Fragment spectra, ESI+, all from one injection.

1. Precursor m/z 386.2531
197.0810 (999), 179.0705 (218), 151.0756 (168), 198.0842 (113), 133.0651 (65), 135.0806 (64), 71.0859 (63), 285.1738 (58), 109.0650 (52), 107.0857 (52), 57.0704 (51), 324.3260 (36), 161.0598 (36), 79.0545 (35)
Likely formula C20H32O6 ([M+NH4]+, ion C20H36NO6+). Retention time: 5.5 min.
Assigned peaks: 57.0704: C4H9+; 71.0859: C5H11+; 107.0857: C8H11+; 109.0650: C7H9O+; 133.0651: C9H9O+; 135.0806: C9H11O+; 151.0756: C9H11O2+; 179.0705: C10H11O3+; 197.0810: C10H13O4+ (C10H23NO2 lost)

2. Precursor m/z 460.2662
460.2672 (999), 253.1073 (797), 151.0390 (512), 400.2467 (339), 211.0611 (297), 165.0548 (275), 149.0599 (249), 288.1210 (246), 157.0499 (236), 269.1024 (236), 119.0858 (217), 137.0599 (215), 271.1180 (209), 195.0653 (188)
By mass alone: 157.0499 C7H9O4+, 137.0599 C8H9O2+, 119.0858 C9H11+. No confident formula. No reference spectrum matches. Retention time: 5.5 min.

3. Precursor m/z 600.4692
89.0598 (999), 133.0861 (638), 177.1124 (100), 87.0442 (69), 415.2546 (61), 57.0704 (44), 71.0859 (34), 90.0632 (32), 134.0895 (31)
Likely Polidocanol, CCCCCCCCCCCCOCCOCCOCCOCCOCCOCCOCCOCCOCCO or a close isomer (C30H62O10, [M+NH4]+). Class: Organooxygen compounds. Retention time: 5.6 min.
Possible structures for C30H62O10 [M+NH4]+ (probability): Polidocanol, CCCCCCCCCCCCOCCOCCOCCOCCOCCOCCOCCOCCOCCO (0.85); other (0.15)
Assigned peaks: 57.0704: C4H9+; 87.0442: C4H7O2+; 89.0598: C4H9O2+; 133.0861: C6H13O3+; 177.1124: C8H17O4+; 415.2546: C18H39O10+ (C12H27N lost)

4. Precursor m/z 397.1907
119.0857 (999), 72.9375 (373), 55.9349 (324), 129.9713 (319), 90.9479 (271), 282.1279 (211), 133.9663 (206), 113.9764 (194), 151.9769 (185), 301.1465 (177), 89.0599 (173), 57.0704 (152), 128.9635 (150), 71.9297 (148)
By mass alone: 119.0857 C9H11+, 89.0599 C4H9O2+, 57.0704 C4H9+. No confident formula. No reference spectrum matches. Retention time: 5.6 min.

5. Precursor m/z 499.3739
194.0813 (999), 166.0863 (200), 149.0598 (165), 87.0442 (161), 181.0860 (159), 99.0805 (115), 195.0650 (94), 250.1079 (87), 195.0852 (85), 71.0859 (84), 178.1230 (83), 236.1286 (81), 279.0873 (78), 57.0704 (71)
By mass alone: 99.0805 C6H11O+, 87.0442 C4H7O2+, 71.0859 C5H11+, 57.0704 C4H9+. Tentative formulas, best first: C27H51N2O6+ (score 0.40, explains 88%). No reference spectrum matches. Retention time: 5.7 min.

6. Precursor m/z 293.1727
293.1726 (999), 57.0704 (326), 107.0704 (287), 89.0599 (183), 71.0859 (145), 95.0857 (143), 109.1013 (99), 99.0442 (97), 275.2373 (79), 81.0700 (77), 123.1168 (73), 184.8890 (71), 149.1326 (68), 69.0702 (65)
Likely inorganic or metal-containing ion. A better scan would help confirm this. Retention time: 5.7 min.

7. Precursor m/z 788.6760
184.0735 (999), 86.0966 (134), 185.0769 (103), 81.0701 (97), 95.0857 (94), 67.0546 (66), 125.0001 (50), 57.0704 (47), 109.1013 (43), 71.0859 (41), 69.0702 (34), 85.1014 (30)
By mass alone: 95.0857 C7H11+, 86.0966 C5H12N+, 81.0701 C6H9+, 67.0546 C5H7+. No confident formula. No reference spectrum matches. Retention time: 5.7 min.

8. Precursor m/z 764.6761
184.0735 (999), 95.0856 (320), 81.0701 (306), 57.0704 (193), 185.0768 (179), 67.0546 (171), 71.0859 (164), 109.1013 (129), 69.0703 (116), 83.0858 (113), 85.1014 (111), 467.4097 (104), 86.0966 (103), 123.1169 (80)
By mass alone: 123.1169 C9H15+, 109.1013 C8H13+, 95.0856 C7H11+, 86.0966 C5H12N+, 85.1014 C6H13+, 83.0858 C6H11+, 81.0701 C6H9+, 71.0859 C5H11+, 69.0703 C5H9+, 67.0546 C5H7+, 57.0704 C4H9+. No confident formula. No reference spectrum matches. Retention time: 5.8 min.

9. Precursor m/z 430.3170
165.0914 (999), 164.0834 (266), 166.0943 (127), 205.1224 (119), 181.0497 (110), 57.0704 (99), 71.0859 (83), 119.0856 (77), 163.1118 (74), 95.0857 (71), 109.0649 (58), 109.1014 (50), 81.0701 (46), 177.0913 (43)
Tentative formulas, best first: C23H44NO6+ (score 0.74, explains 89%). If C23H44NO6+: fragments: 205.1224 C13H17O2+, 181.0497 C9H9O4+, 177.0913 C11H13O2+, 165.0914 C10H13O2+, 163.1118 C11H15O+, 119.0856 C9H11+, 109.1014 C8H13+, 109.0649 C7H9O+, 95.0857 C7H11+, 81.0701 C6H9+, 71.0859 C5H11+, 57.0704 C4H9+. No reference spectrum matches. Retention time: 5.8 min.

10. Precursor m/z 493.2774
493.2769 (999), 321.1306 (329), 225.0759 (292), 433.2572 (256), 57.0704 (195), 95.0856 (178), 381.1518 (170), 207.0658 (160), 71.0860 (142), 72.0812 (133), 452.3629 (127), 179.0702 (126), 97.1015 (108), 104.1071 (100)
Ion formula probably C25H42NaO8+. Another ion of the same compound would help confirm this. Retention time: 5.8 min.
Assigned peaks: 57.0704: C4H9+; 71.0860: C5H11+; 95.0856: C7H11+; 97.1015: C7H13+; 179.0702: C10H11O3+; 207.0658: C11H11O4+; 225.0759: C11H13O5+; 321.1306: C15H22NaO6+ (C10H20O2 lost); 381.1518: C17H26NaO8+ (C8H16 lost); 433.2572: C23H38NaO6+ (C2H4O2 lost); 493.2769: precursor

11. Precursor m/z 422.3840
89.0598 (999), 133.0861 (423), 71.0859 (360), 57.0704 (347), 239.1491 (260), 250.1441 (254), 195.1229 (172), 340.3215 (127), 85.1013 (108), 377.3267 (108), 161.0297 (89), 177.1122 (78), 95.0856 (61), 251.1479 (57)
Tentatively 2-[2-[2-(2-pentadecoxyethoxy)ethoxy]ethoxy]ethanol, CCCCCCCCCCCCCCCOCCOCCOCCOCCO or a related isomer (C23H48O5, [M+NH4]+). Class: Organooxygen compounds. Retention time: 5.9 min.
Possible structures for C23H48O5 [M+NH4]+ (probability): 2-[2-[2-(2-pentadecoxyethoxy)ethoxy]ethoxy]ethanol, CCCCCCCCCCCCCCCOCCOCCOCCOCCO (0.54); other (0.46)
Assigned peaks: 57.0704: C4H9+; 71.0859: C5H11+; 85.1013: C6H13+; 95.0856: C7H11+; 195.1229: C8H19O5+; 340.3215: C21H42NO2+ (C2H10O3 lost); 377.3267: C21H45O5+ (C2H7N lost)

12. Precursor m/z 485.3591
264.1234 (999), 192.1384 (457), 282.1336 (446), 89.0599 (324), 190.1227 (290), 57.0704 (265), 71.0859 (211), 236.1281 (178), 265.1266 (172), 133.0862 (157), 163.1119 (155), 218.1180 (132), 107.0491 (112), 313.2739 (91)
By mass alone: 163.1119 C11H15O+, 133.0862 C6H13O3+, 107.0491 C7H7O+, 89.0599 C4H9O2+, 71.0859 C5H11+. Tentative formulas, best first: C26H49N2O6+ (score 0.31, explains 72%). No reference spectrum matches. Retention time: 5.9 min.

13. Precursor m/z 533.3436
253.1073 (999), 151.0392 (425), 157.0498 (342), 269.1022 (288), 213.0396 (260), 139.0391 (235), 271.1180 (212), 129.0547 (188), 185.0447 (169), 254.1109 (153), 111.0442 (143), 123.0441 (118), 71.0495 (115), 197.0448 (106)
By mass alone: 157.0498 C7H9O4+, 139.0391 C7H7O3+, 129.0547 C6H9O3+, 123.0441 C7H7O2+, 111.0442 C6H7O2+, 71.0495 C4H7O+. No confident formula. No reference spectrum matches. Retention time: 5.9 min.

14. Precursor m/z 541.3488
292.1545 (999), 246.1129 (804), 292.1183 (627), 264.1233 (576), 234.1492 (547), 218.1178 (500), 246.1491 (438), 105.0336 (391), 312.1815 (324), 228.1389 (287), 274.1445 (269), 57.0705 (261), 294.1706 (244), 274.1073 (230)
Likely formula C28H45NO8 ([M+NH4]+, ion C28H49N2O8+). Retention time: 5.9 min.
Assigned peaks: 57.0705: C4H9+; 105.0336: C7H5O+; 218.1178: C13H16NO2+; 228.1389: C15H18NO+; 234.1492: C14H20NO2+; 246.1129: C14H16NO3+; 246.1491: C15H20NO2+; 264.1233: C14H18NO4+; 274.1073: C15H16NO4+; 274.1445: C16H20NO3+; 292.1183: C15H18NO5+; 292.1545: C16H22NO4+; 294.1706: C16H24NO4+; 312.1815: C16H26NO5+

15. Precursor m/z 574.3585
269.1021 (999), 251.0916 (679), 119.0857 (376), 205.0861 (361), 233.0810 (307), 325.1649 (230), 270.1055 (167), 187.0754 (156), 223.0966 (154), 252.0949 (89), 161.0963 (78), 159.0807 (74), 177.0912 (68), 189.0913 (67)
By mass alone: 119.0857 C9H11+. No confident formula. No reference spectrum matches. Retention time: 5.9 min.

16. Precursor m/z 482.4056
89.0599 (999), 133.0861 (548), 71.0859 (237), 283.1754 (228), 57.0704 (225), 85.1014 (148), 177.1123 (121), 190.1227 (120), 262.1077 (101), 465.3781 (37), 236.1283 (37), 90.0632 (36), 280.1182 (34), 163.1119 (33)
Likely formula C25H52O7 ([M+NH4]+, ion C25H56NO7+). Class: Organooxygen compounds. Retention time: 5.9 min.
Possible structures for C25H52O7 [M+NH4]+ (probability): CCCCCCCCCCCCCOCCOCCOCCOCCOCCOCCO (0.28); CCCCCCCCCCCC(C)OCCOCCOCCOCCOCCOCCO (in silico) (0.06); other (0.66)
Assigned peaks: 57.0704: C4H9+; 71.0859: C5H11+; 85.1014: C6H13+; 190.1227: C12H16NO+; 283.1754: C12H27O7+ (C13H29N lost)

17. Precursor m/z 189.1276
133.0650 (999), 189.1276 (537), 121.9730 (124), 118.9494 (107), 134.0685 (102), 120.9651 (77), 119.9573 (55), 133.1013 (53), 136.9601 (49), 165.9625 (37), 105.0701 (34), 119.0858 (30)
Ion formula probably C13H17O+. Retention time: 6.0 min.
Assigned peaks: 133.0650: C9H9O+ (C4H8 lost); 133.1013: C10H13+ (C3H4O lost); 189.1276: precursor

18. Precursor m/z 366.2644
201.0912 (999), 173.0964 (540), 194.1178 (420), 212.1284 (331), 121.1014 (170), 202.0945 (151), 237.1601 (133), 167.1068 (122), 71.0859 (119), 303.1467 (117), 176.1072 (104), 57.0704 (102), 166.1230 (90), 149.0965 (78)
Likely formula C21H35NO4 ([M+H]+, ion C21H36NO4+). Retention time: 6.0 min.
Assigned peaks: 57.0704: C4H9+; 71.0859: C5H11+; 121.1014: C9H13+; 149.0965: C10H13O+; 166.1230: C10H16NO+; 167.1068: C10H15O2+ (C11H21NO2 lost); 173.0964: C12H13O+ (C9H23NO3 lost); 176.1072: C11H14NO+ (C10H22O3 lost); 194.1178: C11H16NO2+ (C10H20O2 lost); 201.0912: C13H13O2+ (C8H23NO2 lost); 212.1284: C11H18NO3+ (C10H18O lost)

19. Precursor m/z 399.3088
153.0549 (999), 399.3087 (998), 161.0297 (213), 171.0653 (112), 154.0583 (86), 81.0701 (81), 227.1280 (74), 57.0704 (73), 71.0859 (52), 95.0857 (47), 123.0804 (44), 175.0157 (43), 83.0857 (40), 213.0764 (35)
Ion formula probably C21H44NaO5+. Another ion of the same compound would help confirm this. Retention time: 6.1 min.

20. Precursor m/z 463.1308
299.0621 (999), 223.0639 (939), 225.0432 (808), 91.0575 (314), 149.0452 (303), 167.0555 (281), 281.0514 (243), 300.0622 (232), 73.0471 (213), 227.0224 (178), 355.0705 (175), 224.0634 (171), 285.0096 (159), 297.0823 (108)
No confident formula. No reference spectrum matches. Retention time: 6.1 min.

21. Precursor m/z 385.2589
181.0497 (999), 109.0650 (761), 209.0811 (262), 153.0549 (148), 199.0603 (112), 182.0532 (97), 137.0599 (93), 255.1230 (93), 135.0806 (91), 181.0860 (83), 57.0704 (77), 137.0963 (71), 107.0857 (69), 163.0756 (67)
Likely formula C21H36O6 ([M+H]+, ion C21H37O6+). Retention time: 6.1 min.
Possible structures for C21H36O6 [M+H]+ (probability): tributyl cyclohexane-1,2,3-tricarboxylate, CCCCOC(=O)C1CCCC(C(=O)OCCCC)C1C(=O)OCCCC (0.05); tributyl cyclohexane-1,2,4-tricarboxylate, CCCCOC(=O)C1CCC(C(=O)OCCCC)C(C(=O)OCCCC)C1 (0.04); tributyl cyclohexane-1,3,5-tricarboxylate, CCCCOC(=O)C1CC(C(=O)OCCCC)CC(C(=O)OCCCC)C1 (0.03); other (0.88)
Assigned peaks: 57.0704: C4H9+; 107.0857: C8H11+; 109.0650: C7H9O+; 135.0806: C9H11O+; 137.0599: C8H9O2+; 137.0963: C9H13O+; 153.0549: C8H9O3+; 163.0756: C10H11O2+; 181.0497: C9H9O4+; 181.0860: C10H13O3+; 199.0603: C9H11O5+ (C12H26O lost); 209.0811: C11H13O4+ (C10H24O2 lost); 255.1230: C13H19O5+ (C8H18O lost)

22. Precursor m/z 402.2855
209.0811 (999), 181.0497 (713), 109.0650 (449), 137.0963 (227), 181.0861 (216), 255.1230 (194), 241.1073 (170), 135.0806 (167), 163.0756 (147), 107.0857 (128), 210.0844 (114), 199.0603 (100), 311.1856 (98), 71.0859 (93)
Ion formula probably C21H40NO6+. A better scan would help confirm this. Retention time: 6.2 min.
Assigned peaks: 71.0859: C5H11+; 107.0857: C8H11+; 109.0650: C7H9O+; 135.0806: C9H11O+; 137.0963: C9H13O+; 163.0756: C10H11O2+; 181.0497: C9H9O4+; 181.0861: C10H13O3+; 199.0603: C9H11O5+; 209.0811: C11H13O4+ (C10H27NO2 lost)

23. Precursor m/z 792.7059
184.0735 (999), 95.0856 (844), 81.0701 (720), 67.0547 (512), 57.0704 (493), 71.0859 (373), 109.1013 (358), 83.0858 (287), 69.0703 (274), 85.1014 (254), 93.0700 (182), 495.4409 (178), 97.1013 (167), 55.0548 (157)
By mass alone: 109.1013 C8H13+, 97.1013 C7H13+, 95.0856 C7H11+, 93.0700 C7H9+, 85.1014 C6H13+, 83.0858 C6H11+, 81.0701 C6H9+, 71.0859 C5H11+, 69.0703 C5H9+, 67.0547 C5H7+, 57.0704 C4H9+. No confident formula. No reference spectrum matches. Retention time: 6.2 min.

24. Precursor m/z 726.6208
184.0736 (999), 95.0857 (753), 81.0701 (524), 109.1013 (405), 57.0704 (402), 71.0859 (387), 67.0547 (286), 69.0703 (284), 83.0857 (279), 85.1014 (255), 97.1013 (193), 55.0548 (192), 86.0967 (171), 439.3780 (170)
By mass alone: 109.1013 C8H13+, 97.1013 C7H13+, 95.0857 C7H11+, 86.0967 C5H12N+, 85.1014 C6H13+, 83.0857 C6H11+, 81.0701 C6H9+, 71.0859 C5H11+, 69.0703 C5H9+, 67.0547 C5H7+, 55.0548 C4H7+. No confident formula. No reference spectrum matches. Retention time: 6.2 min.

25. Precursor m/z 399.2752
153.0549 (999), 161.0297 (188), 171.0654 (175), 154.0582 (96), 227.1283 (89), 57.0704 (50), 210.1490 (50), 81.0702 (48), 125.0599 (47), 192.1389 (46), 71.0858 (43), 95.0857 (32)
By mass alone: 171.0654 C8H11O4+, 153.0549 C8H9O3+, 57.0704 C4H9+. No confident formula. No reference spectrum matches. Retention time: 6.3 min.

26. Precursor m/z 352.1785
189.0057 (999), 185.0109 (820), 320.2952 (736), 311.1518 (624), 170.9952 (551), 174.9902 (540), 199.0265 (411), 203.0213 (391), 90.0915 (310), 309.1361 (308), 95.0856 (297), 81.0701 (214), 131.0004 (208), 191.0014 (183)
By mass alone: 95.0856 C7H11+, 90.0915 C4H12NO+, 81.0701 C6H9+. No confident formula. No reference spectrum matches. Retention time: 6.3 min.

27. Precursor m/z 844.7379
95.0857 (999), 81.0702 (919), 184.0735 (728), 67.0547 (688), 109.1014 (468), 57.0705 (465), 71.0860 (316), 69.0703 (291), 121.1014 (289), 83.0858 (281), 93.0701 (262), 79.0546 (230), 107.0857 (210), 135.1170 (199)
By mass alone: 135.1170 C10H15+, 121.1014 C9H13+, 109.1014 C8H13+, 107.0857 C8H11+, 95.0857 C7H11+, 93.0701 C7H9+, 83.0858 C6H11+, 81.0702 C6H9+, 79.0546 C6H7+, 71.0860 C5H11+, 69.0703 C5H9+, 67.0547 C5H7+. No confident formula. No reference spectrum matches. Retention time: 6.3 min.

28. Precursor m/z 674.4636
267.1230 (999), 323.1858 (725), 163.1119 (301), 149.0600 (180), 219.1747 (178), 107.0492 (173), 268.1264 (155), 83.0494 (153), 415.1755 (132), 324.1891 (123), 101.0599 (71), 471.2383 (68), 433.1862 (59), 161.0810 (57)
Likely CC(C)(C)c1cc(CCC(=O)OCC(CO)(CO)COC(=O)CCc2cc(C(C)(C)C)c(O)c(C(C)(C)C)c2)cc(C(C)(C)C)c1O (C39H60O8, [M+NH4]+). Class: Benzene and substituted derivatives. Retention time: 6.3 min.
Possible structures for C39H60O8 [M+NH4]+ (probability): CC(C)(C)c1cc(CCC(=O)OCC(CO)(CO)COC(=O)CCc2cc(C(C)(C)C)c(O)c(C(C)(C)C)c2)cc(C(C)(C)C)c1O (0.75); other (0.25)
Assigned peaks: 83.0494: C5H7O+; 101.0599: C5H9O2+; 107.0492: C7H7O+ hydroxybenzyl; 149.0600: C9H9O2+; 161.0810: C7H13O4+; 163.1119: C11H15O+; 219.1747: C15H23O+; 267.1230: C14H19O5+; 323.1858: C18H27O5+; 433.1862: C23H29O8+

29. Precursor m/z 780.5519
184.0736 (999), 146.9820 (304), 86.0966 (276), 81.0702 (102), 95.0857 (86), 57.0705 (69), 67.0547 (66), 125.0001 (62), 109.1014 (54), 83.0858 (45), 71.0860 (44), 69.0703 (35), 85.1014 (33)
Tentatively the lipid PC 36:5 (C44H78NO8P, [M+H]+). Retention time: 6.3 min.
Assigned peaks: 57.0705: C4H9+; 67.0547: C5H7+; 71.0860: C5H11+; 81.0702: C6H9+; 83.0858: C6H11+; 86.0966: C5H12N+; 95.0857: C7H11+; 109.1014: C8H13+; 125.0001: C2H6O4P+; 184.0736: C5H15NO4P+

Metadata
Source: Mus musculus
Mass spectrometer: Q Exactive
Preparation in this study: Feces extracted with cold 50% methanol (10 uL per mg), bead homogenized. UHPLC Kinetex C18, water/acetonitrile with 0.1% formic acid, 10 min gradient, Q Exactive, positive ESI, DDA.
Method: C18 positive mode DDA Q Exactive
Dataset: Maternal Infant Mouse Antibiotics
